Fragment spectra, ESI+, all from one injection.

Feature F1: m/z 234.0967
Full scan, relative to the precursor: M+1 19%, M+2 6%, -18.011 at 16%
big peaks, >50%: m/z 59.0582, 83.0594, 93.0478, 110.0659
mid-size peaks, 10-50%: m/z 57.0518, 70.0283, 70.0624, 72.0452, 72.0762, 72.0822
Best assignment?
Ion formula probably C9H16NO6+. This ion alone may not settle the call. Eluted at 6.7 min.

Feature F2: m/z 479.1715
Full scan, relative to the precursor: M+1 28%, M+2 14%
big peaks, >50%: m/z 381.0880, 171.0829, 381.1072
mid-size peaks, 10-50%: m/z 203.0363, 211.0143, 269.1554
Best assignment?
Not annotated. Eluted at 6.7 min.

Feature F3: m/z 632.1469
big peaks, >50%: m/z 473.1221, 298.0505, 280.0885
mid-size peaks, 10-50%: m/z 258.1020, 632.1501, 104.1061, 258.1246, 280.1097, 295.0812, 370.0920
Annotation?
By mass alone: 104.1061 C5H14NO+. Commonly read as 104.1061 (choline), though other structures fit. The spectrum may be mixed. Eluted at 6.3 min.

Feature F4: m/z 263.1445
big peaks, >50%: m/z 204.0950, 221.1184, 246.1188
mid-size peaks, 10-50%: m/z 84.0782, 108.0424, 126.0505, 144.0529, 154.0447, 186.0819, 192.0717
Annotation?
[M+H]+ of C8H18N6O4; best candidate, uncertain: Streptidine, NC(N)=NC1C(O)C(O)C(O)C(N=C(N)N)C1O. Eluted at 6.5 min.
Structure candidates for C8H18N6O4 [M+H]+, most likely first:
  Streptidine, NC(N)=NC1C(O)C(O)C(O)C(N=C(N)N)C1O (0.55)
  none of these (0.45)
Peaks:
  m/z 246.1188 C8H16N5O4+ (NH3 lost)

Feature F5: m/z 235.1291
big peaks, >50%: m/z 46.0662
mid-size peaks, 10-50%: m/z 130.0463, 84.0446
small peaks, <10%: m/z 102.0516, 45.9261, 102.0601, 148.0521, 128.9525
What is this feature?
By mass alone: 84.0446 C4H6NO+, 46.0662 C2H8N+. The spectrum may be mixed. Eluted at 6.6 min.

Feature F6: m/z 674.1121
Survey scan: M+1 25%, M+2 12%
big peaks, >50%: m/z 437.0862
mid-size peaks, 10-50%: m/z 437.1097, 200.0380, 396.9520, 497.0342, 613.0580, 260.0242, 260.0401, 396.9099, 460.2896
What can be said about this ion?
No annotation. Eluted at 6.5 min.

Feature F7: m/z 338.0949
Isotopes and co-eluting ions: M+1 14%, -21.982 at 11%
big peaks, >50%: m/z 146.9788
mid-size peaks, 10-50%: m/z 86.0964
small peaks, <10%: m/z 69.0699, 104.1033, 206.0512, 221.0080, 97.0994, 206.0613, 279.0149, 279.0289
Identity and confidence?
By mass alone: 86.0964 C5H12N+, 69.0699 C5H9+. Eluted at 6.3 min.

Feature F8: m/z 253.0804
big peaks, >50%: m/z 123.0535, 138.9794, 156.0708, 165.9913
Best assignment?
Ion formula probably C9H14N2NaO5+. This ion alone may not settle the call. Some main peaks are unassigned, so the spectrum may be mixed. The spectrum may be mixed. Eluted at 6.6 min.

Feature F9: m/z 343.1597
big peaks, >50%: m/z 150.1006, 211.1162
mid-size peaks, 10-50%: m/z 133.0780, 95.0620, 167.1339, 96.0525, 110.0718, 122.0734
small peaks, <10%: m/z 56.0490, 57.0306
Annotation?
Neutral losses: C5H8O4 to 211.1162. By mass alone: 56.0490 C3H6N+. Eluted at 6.4 min.

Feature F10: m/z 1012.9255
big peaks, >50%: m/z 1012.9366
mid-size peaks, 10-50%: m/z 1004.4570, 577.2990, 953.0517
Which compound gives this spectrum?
Ion formula probably C65H122NO6+. The spectrum may be mixed. Eluted at 6.6 min.

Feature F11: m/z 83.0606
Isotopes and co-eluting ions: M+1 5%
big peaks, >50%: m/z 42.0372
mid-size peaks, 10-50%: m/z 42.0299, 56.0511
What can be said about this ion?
The ion is C4H7N2+. A better scan would help confirm this. Some main peaks are unassigned, so the spectrum may be mixed. Eluted at 6.4 min.

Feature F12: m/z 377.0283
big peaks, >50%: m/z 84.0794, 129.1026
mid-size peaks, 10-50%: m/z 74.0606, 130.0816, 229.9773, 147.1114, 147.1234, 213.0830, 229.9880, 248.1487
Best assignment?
By mass alone: 147.1234 C5H15N4O+, 147.1114 C6H15N2O2+, 84.0794 C5H10N+, 74.0606 C3H8NO+. Commonly read as 84.0794 (lysine or pipecolate immonium), though other structures fit. The spectrum may be mixed. Eluted at 6.6 min.

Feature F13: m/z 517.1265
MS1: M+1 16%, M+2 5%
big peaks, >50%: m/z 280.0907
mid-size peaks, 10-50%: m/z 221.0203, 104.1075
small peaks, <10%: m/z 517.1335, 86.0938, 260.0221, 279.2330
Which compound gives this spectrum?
Formula candidates: C24H25N2O9S+ (87% of fragment height). By mass alone: 104.1075 C5H14NO+. Commonly read as 104.1075 (choline), though other structures fit. Eluted at 6.4 min.

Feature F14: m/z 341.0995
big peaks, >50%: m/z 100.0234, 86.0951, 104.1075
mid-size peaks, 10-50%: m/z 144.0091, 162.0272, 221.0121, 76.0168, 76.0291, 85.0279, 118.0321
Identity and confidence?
By mass alone: 104.1075 C5H14NO+, 86.0951 C5H12N+. Commonly read as 104.1075 (choline), 86.0951 (leucine or isoleucine immonium), though other structures fit. Eluted at 6.3 min.

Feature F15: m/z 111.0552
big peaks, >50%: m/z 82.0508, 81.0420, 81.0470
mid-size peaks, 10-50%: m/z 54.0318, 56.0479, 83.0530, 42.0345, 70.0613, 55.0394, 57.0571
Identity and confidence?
The ion is C5H7N2O+. A better scan would help confirm this. Some main peaks are unassigned, so the spectrum may be mixed. The spectrum may be mixed. Eluted at 6.4 min.

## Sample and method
Species: Homo sapiens
Mass spectrometer: ABI Sciex 6600 TripleTOF
Material: Cultured cells
Strain: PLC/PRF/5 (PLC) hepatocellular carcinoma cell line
Genotype: circLARP2 knockout
Run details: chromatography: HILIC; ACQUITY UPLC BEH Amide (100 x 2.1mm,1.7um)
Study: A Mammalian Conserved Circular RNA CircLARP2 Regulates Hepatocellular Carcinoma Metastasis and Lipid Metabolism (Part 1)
